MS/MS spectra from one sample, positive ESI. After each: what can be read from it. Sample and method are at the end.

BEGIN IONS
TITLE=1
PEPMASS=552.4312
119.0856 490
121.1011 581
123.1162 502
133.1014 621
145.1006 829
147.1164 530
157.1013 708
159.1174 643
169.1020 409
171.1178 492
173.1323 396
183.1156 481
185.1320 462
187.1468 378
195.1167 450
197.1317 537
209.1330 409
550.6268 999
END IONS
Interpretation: By mass alone: 173.1323 C13H17+, 169.1020 C13H13+, 159.1174 C12H15+, 157.1013 C12H13+, 147.1164 C11H15+, 145.1006 C11H13+, 133.1014 C10H13+, 123.1162 C9H15+, 121.1011 C9H13+, 119.0856 C9H11+. Elutes at 583 s.

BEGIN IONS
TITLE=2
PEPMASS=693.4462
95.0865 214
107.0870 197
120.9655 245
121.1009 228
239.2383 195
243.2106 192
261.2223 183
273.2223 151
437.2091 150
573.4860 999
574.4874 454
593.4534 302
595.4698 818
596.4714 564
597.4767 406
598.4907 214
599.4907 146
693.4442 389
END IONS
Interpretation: Probably PA 34:3, C37H67O8P, as [M+Na]+. (p = 0.88). Elutes at 593 s.
Peaks:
95.0865 C7H11+
121.1009 C9H13+
243.2106 C18H27+
261.2223 C18H29O+
273.2223 C19H29O+
573.4860 C35H66NaO4+ loss of C2HO4P
595.4698 C37H64NaO4+ loss of H3PO4
598.4907 C37H67NaO4+•

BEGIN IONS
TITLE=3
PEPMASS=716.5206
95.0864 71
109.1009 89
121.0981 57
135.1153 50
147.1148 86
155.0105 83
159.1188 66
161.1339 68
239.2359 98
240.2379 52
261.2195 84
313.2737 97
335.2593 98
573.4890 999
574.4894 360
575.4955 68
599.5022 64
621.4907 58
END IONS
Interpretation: [M+NH4]+ of C39H71O8P; a weak lead is CCC=CCC=CCC=CCCCCCCCC(=O)OC(COC(=O)CCCCCCCCCCCCCCC)COP(=O)(O)OCC or something close to it. Likely class: Glycerophospholipids. (p = 0.54). Elutes at 601 s.
Peaks:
95.0864 C7H11+
109.1009 C8H13+
155.0105 C3H8O5P+
239.2359 C16H31O+
313.2737 C19H37O3+
335.2593 C21H35O3+
573.4890 C37H65O4+ loss of C2H10NO4P
Possible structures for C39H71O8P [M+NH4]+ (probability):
CCC=CCC=CCC=CCCCCCCCC(=O)OC(COC(=O)CCCCCCCCCCCCCCC)COP(=O)(O)OCC, p=0.54
CCC=CCC=CCC=CCCCCCCCC(=O)OCC(COP(=O)(O)OCC)OC(=O)CCCCCCCCCCCCCCC (in silico), p=0.04
something else, p=0.42

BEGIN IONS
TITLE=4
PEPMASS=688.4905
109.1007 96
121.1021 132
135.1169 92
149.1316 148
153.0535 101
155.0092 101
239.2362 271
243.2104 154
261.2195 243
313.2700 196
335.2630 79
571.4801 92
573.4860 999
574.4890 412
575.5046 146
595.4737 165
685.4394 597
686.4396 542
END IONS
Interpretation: Composition C37H71NO8P+; not identified further. Elutes at 615 s.

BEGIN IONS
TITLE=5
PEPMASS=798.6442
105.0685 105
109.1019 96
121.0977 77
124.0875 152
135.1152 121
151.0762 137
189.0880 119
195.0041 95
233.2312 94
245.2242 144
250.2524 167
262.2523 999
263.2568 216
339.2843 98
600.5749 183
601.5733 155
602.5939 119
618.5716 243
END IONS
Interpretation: Ion C46H88NO9+, likely [M+H]+ of C46H87NO9; structure open. Likely class: Sphingolipids. (p = 0.85). Elutes at 613 s.
Peaks:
109.1019 C8H13+
151.0762 C9H11O2+
250.2524 C17H32N+
262.2523 C18H32N+
618.5716 C44H74O+•

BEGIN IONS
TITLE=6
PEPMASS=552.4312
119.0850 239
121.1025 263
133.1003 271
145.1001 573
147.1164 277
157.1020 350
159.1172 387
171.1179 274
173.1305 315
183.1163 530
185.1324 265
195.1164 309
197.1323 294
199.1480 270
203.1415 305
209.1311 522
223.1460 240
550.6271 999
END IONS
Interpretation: By mass alone: 159.1172 C12H15+, 147.1164 C11H15+, 133.1003 C10H13+, 119.0850 C9H11+. Elutes at 591 s.

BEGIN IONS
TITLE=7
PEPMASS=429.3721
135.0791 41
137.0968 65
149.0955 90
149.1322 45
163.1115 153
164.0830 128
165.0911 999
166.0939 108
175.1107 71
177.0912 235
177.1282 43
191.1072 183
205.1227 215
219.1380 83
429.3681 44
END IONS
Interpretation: Ion C29H49O2+, likely [M+H]+ of C29H48O2; structure open. Likely class: Prenol lipids. (p = 0.73). Elutes at 583 s.
Peaks:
137.0968 C9H13O+
149.0955 C10H13O+
149.1322 C11H17+
163.1115 C11H15O+
164.0830 C10H12O2+•
165.0911 C10H13O2+
175.1107 C12H15O+
177.0912 C11H13O2+
177.1282 C12H17O+
191.1072 C12H15O2+
205.1227 C13H17O2+
219.1380 C14H19O2+
429.3681 C29H49O2+ precursor
Possible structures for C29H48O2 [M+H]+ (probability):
C=C(C)CCCC(C)CCCC(C)CCCC1(C)CCc2c(C)c(O)c(C)c(C)c2O1, p=0.30
C=C(C)C(CCC(C)CCCC(C)C)CCC1(C)CCc2c(C)c(O)c(C)c(C)c2O1, p=0.03
something else, p=0.67

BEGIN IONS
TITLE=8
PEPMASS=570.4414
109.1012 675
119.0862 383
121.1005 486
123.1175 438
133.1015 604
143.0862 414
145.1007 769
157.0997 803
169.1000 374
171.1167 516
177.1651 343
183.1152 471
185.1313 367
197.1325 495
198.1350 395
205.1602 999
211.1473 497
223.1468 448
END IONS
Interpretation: Tentative composition C38H56N3O+. Elutes at 579 s.

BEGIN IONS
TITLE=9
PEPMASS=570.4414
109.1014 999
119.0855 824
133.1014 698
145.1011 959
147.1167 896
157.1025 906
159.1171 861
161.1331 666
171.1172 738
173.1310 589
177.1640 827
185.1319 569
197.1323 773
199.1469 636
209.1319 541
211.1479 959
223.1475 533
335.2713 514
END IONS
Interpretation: By mass alone: 171.1172 C13H15+, 161.1331 C12H17+, 159.1171 C12H15+, 147.1167 C11H15+, 145.1011 C11H13+, 133.1014 C10H13+, 119.0855 C9H11+, 109.1014 C8H13+. Elutes at 582 s.

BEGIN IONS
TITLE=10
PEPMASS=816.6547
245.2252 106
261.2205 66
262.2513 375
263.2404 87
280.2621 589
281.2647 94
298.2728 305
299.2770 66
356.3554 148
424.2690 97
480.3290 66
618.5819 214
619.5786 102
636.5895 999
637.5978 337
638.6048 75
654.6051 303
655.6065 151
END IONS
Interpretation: A weak lead: HexCer 40:1;O4, C46H89NO10, [M+H]+. (p = 0.65). Elutes at 592 s.
Peaks:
245.2252 C18H29+
261.2205 C18H29O+
280.2621 C18H34NO+
298.2728 C18H36NO2+
424.2690 C23H38NO6+
618.5819 C40H76NO3+ loss of C6H14O7
619.5786 C44H75O+ loss of C2H15NO9
636.5895 C40H78NO4+ loss of C6H12O6
638.6048 C40H80NO4+ loss of C6H10O6
654.6051 C40H80NO5+ loss of C6H10O5

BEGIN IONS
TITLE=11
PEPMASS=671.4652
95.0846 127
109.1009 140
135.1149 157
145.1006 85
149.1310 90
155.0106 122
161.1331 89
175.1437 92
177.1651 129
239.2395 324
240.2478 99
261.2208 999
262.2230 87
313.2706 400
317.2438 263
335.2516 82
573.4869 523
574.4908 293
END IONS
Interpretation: Tentative composition C37H68O8P+. This ion alone may not settle the call. (p = 0.63). Elutes at 609 s.
Peaks:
95.0846 C7H11+
109.1009 C8H13+
145.1006 C11H13+
155.0106 C3H8O5P+
161.1331 C12H17+
261.2208 C18H29O+
573.4869 C37H65O4+ loss of H3PO4

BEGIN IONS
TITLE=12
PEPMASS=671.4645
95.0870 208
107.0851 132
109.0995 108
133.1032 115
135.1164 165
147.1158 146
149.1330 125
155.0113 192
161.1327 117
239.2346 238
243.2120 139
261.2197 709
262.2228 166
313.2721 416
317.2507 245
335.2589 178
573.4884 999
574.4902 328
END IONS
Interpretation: A weak lead: PA 34:3, C37H67O8P, [M+H]+. This ion alone may not settle the call. (p = 0.53). Elutes at 606 s.
Peaks:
107.0851 C8H11+
135.1164 C10H15+
147.1158 C11H15+
149.1330 C11H17+
155.0113 C3H8O5P+
161.1327 C12H17+
313.2721 C19H37O3+
335.2589 C21H35O3+
573.4884 C37H65O4+ loss of H3PO4

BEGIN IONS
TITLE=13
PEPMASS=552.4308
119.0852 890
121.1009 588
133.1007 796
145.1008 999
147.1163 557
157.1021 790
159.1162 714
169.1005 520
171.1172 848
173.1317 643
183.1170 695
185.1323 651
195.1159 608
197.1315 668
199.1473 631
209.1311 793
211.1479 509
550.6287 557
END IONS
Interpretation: By mass alone: 173.1317 C13H17+, 171.1172 C13H15+, 169.1005 C13H13+, 159.1162 C12H15+, 147.1163 C11H15+, 145.1008 C11H13+, 133.1007 C10H13+, 121.1009 C9H13+, 119.0852 C9H11+. Elutes at 590 s.

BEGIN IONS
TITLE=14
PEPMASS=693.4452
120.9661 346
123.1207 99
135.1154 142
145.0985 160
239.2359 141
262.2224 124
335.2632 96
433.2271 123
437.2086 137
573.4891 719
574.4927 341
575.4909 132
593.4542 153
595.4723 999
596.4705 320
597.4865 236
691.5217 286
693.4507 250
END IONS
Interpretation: Composition C37H67NaO8P+; not identified further. This ion alone may not settle the call. Elutes at 596 s.

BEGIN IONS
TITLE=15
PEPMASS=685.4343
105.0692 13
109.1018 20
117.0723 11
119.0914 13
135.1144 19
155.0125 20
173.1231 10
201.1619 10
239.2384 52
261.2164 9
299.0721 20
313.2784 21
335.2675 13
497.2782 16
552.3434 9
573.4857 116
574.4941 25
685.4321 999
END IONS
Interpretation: Composition C42H63NaO4P+; not identified further. This ion alone may not settle the call. Elutes at 619 s.

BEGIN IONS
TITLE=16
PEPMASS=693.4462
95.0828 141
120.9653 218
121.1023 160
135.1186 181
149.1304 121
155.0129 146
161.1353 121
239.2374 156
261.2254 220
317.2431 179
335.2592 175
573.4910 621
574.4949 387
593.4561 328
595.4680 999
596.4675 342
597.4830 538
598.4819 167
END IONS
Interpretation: Probably PA 34:3, C37H67O8P, as [M+Na]+. (p = 0.90). Elutes at 589 s.
Peaks:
239.2374 C16H31O+
335.2592 C21H35O3+
595.4680 C37H64NaO4+ loss of H3PO4
597.4830 C37H66NaO4+ loss of HO4P

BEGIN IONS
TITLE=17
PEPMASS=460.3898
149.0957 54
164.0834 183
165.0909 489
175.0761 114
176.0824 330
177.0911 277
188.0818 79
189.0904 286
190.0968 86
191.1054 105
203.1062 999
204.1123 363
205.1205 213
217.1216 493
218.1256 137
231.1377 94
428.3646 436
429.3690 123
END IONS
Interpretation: Tentative formulas, best first: C28H50N3O2+, score 0.30. Neutral losses: CH4O to 428.3646. Elutes at 591 s.

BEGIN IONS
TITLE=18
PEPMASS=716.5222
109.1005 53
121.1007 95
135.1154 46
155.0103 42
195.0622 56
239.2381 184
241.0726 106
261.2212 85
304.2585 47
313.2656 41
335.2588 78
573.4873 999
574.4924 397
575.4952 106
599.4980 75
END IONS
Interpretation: [M+NH4]+ of C39H71O8P; a weak lead is CCC=CCC=CCC=CCCCCCCCC(=O)OC(COC(=O)CCCCCCCCCCCCCCC)COP(=O)(O)OCC or something close to it. Likely class: Glycerophospholipids. (p = 0.53). Elutes at 597 s.
Peaks:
109.1005 C8H13+
121.1007 C9H13+
155.0103 C3H8O5P+
241.0726 C14H11NO3+•
261.2212 C18H29O+
335.2588 C21H35O3+
573.4873 C37H65O4+ loss of C2H10NO4P
Possible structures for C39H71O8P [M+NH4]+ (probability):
CCC=CCC=CCC=CCCCCCCCC(=O)OC(COC(=O)CCCCCCCCCCCCCCC)COP(=O)(O)OCC, p=0.53
CCC=CCC=CCC=CCCCCCCCC(=O)OCC(COP(=O)(O)OCC)OC(=O)CCCCCCCCCCCCCCC (in silico), p=0.04
something else, p=0.43

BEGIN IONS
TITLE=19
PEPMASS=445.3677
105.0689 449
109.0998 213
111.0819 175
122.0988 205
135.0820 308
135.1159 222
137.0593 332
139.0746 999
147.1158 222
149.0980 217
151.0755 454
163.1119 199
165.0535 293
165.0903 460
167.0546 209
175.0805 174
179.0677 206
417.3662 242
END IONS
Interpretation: Tentative composition C29H49O3+. Elutes at 573 s.

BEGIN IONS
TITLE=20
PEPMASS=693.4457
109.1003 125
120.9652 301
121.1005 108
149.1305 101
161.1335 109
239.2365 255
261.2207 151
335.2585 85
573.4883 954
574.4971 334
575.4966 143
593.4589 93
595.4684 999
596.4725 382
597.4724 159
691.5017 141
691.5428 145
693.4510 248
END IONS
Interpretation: [M+Na]+ of PA 34:3, C37H67O8P. Elutes at 598 s.

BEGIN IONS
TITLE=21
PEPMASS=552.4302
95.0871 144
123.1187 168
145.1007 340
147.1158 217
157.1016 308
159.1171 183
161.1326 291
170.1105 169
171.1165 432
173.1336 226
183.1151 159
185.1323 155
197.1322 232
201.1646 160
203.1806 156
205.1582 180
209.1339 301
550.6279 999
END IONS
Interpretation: By mass alone: 171.1165 C13H15+, 161.1326 C12H17+, 159.1171 C12H15+, 157.1016 C12H13+, 145.1007 C11H13+. Elutes at 593 s.

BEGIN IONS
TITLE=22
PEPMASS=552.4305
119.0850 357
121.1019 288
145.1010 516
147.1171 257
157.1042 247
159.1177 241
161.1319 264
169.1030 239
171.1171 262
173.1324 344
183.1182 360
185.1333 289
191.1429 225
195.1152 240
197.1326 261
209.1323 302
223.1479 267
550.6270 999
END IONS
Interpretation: By mass alone: 173.1324 C13H17+, 171.1171 C13H15+, 161.1319 C12H17+, 147.1171 C11H15+, 145.1010 C11H13+, 121.1019 C9H13+, 119.0850 C9H11+. Elutes at 587 s.

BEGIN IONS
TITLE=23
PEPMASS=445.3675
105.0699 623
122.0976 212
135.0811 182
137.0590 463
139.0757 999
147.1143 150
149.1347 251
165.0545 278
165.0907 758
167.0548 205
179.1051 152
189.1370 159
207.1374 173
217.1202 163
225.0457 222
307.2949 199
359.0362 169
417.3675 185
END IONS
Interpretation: Tentative composition C29H49O3+. (p = 0.84). Elutes at 573 s.
Peaks:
105.0699 C8H9+
135.0811 C9H11O+
137.0590 C8H9O2+
139.0757 C8H11O2+
165.0545 C9H9O3+
165.0907 C10H13O2+
207.1374 C13H19O2+

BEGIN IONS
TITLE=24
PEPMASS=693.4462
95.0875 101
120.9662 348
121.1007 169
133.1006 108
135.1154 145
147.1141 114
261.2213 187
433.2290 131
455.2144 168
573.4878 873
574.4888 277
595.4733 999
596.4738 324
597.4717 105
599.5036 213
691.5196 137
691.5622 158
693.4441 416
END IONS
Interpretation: Tentative composition C37H67NaO8P+. This ion alone may not settle the call. Elutes at 594 s.

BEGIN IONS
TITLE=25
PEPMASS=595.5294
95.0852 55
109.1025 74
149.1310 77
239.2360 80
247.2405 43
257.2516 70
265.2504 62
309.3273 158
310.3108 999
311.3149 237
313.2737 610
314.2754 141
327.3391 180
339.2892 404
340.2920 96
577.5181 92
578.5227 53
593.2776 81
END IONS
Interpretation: Composition C37H71O5+; not identified further. Much of the strong signal is not assigned to this ion. Elutes at 574 s.

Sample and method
Organism: Acer (maple)
Mass spectrometer: maXis
Material: maple leaves
Extract: dichloromethane-methanol (2:1)
Method: C18 reversed phase LC, maXis Q-TOF, ESI positive
Dataset: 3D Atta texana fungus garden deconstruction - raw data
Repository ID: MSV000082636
